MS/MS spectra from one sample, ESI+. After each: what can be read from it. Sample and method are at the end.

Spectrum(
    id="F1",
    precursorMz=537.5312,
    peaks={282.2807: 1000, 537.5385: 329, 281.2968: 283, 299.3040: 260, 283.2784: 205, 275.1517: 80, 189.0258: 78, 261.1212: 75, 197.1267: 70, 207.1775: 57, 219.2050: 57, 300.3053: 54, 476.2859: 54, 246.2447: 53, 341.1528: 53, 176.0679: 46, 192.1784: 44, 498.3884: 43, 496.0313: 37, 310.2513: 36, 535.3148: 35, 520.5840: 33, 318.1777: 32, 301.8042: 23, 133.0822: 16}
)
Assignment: [M+H]+ of C34H68N2O2; a weak lead is N-[2-(hexadecanoylamino)ethyl]hexadecanamide, CCCCCCCCCCCCCCCC(=O)NCCNC(=O)CCCCCCCCCCCCCCC or something close to it. Estimated probability 0.64. RT 505 s.
Chance of each structure for C34H68N2O2 [M+H]+: 0.64 N-[2-(hexadecanoylamino)ethyl]hexadecanamide, CCCCCCCCCCCCCCCC(=O)NCCNC(=O)CCCCCCCCCCCCCCC; 0.36 not listed
Peaks: 537.5385 C34H69N2O2+ precursor; 299.3040 C18H39N2O+; 282.2807 C18H36NO+; 281.2968 C18H37N2+; 246.2447 C14H32NO2+; 219.2050 C11H27N2O2+

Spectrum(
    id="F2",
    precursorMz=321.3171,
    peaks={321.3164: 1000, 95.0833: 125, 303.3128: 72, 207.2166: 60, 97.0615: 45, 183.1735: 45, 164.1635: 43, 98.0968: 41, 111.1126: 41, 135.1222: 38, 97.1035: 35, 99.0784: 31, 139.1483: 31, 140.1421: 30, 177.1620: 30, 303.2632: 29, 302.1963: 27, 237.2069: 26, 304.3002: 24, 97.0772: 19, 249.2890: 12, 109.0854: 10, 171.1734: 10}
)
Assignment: Ion formula probably C22H41O+. This scan alone may not settle the call. RT 506 s.

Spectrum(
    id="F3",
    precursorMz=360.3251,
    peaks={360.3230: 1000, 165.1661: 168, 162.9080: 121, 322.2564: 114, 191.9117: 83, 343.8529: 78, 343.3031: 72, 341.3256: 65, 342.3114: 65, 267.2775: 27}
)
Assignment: Ion formula C22H43NNaO+; adduct and structure open. This ion alone may not settle the call. RT 508 s.

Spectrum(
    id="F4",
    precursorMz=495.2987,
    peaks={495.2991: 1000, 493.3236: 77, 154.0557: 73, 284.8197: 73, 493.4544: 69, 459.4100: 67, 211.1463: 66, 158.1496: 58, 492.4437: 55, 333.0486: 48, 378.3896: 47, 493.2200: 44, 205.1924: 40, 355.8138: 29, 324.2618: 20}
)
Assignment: Ion formula C29H45NaO3P+; adduct and structure open. This ion alone may not settle the call. RT 508 s.

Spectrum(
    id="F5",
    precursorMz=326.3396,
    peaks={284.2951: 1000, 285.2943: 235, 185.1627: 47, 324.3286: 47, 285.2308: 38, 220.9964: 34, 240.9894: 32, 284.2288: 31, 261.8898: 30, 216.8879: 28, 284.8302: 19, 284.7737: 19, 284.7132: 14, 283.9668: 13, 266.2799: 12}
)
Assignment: Ion C21H44NO+, likely [M+H]+ of C21H43NO; structure open. This scan alone may not settle the call. Estimated probability 0.80. RT 511 s.
Chance of each structure for C21H43NO [M+H]+: 0.39 N-propan-2-yloctadecanamide, CCCCCCCCCCCCCCCCCC(=O)NC(C)C; 0.61 not listed
Peaks: 284.2951 C18H38NO+ loss of C3H6

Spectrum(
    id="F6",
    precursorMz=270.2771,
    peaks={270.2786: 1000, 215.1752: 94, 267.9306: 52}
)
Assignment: Ion formula probably C17H36NO+. This scan alone may not settle the call. RT 518 s.

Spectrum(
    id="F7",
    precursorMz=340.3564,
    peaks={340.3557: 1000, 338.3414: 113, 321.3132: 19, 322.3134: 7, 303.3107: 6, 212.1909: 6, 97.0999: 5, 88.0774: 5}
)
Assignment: Ion formula C22H46NO+; adduct and structure open. RT 520 s.

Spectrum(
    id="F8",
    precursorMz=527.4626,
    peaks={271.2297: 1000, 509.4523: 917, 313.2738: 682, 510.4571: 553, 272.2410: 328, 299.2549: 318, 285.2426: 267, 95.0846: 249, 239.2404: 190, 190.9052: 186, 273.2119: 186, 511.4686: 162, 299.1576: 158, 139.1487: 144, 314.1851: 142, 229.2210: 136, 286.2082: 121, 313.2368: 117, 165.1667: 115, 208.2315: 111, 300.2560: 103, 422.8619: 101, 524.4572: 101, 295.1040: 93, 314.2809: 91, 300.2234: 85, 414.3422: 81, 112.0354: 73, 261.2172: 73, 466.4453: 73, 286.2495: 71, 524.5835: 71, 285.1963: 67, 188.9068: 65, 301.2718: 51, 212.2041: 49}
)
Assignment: Ion formula probably C32H63O5+. Much of the strong signal is not assigned to this ion. RT 521 s.

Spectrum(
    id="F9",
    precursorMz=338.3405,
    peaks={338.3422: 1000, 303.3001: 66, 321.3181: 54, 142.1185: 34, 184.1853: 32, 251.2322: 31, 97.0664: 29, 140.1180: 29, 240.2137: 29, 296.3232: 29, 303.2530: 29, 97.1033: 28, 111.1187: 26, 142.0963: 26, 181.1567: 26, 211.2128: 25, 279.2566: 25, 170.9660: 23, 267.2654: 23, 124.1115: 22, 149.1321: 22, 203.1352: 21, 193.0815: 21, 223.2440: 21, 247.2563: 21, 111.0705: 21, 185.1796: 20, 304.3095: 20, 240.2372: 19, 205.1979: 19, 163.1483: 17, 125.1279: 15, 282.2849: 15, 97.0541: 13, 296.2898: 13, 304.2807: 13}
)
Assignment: Ion formula probably C22H44NO+. This scan alone may not settle the call. RT 523 s.

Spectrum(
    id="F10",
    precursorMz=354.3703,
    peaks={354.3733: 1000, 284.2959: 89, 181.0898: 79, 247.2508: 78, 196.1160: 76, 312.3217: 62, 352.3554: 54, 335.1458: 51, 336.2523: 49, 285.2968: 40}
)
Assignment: Ion formula C23H48NO+; adduct and structure open. This scan alone may not settle the call. RT 525 s.

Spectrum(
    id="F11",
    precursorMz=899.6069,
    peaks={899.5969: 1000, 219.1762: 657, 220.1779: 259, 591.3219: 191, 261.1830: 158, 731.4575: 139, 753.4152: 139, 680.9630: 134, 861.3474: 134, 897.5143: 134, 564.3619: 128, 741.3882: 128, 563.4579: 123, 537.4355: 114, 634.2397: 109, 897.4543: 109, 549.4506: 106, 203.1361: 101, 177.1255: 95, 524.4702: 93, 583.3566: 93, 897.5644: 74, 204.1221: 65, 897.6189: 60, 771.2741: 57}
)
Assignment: Ion formula probably C56H83O9+. This ion alone may not settle the call. Estimated probability 0.60. RT 527 s.
Peaks: 899.5969 C56H83O9+ precursor; 731.4575 C45H63O8+; 583.3566 C35H51O7+; 563.4579 C42H59+; 261.1830 C17H25O2+; 219.1762 C15H23O+; 177.1255 C12H17O+

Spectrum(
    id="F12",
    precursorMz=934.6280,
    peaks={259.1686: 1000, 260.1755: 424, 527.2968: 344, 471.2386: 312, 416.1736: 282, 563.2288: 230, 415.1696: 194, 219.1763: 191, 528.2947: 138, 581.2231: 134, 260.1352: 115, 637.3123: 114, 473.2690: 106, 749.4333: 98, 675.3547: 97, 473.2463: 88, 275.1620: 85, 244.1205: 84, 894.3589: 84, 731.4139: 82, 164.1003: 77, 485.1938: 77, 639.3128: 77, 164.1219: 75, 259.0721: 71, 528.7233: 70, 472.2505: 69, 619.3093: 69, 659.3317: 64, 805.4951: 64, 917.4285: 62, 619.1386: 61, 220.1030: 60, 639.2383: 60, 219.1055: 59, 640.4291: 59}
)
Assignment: Ion formula probably C56H88NO10+. This scan alone may not settle the call. Estimated probability 0.61. RT 528 s.
Peaks: 805.4951 C48H69O10+; 749.4333 C44H61O10+; 640.4291 C42H58NO4+; 639.3128 C36H47O10+; 528.2947 C30H42NO7+; 527.2968 C31H43O7+; 473.2463 C34H33O2+; 471.2386 C27H35O7+; 416.1736 C22H26NO7+; 275.1620 C17H23O3+; 259.1686 C17H23O2+; 259.0721 C18H11O2+; 244.1205 C11H18NO5+; 219.1763 C15H23O+

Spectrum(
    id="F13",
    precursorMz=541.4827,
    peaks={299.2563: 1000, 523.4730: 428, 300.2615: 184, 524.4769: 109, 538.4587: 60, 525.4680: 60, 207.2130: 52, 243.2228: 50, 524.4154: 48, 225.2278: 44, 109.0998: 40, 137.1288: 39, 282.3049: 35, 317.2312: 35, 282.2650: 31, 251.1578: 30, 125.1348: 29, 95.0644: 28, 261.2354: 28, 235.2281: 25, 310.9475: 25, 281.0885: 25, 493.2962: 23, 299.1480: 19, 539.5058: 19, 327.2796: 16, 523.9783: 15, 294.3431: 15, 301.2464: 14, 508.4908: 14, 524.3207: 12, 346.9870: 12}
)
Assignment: Ion formula probably C33H65O5+. This scan alone may not settle the call. Estimated probability 0.78. RT 529 s.
Peaks: 523.4730 C33H63O4+ loss of H2O; 299.2563 C18H35O3+; 109.0998 C8H13+

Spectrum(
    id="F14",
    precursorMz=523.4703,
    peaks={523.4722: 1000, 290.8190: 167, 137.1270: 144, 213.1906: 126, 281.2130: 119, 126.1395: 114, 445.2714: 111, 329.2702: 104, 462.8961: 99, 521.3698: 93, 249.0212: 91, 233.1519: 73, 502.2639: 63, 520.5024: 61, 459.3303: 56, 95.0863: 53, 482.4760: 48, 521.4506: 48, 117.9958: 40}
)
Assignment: Ion formula C33H63O4+; adduct and structure open. This ion alone may not settle the call. RT 530 s.

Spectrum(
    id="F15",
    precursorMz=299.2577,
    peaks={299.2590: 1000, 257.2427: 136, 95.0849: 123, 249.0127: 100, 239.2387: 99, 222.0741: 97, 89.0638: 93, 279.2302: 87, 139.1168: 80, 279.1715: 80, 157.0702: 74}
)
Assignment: Ion formula probably C18H35O3+. RT 531 s.

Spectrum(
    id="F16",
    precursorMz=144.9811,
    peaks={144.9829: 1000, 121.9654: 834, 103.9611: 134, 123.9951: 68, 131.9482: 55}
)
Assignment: Ion formula probably C2H7ClO3P+. RT 532 s.

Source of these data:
Organism or sample type: Staphylococcus pasteuri
Mass spectrometer: maXis
Setting: healthy human skin isolate
Extract: methanol
Material: bacterial culture supernatant extract
Medium: Tryptic Soy Broth
Study: Staphylococcus healthy skin isolates
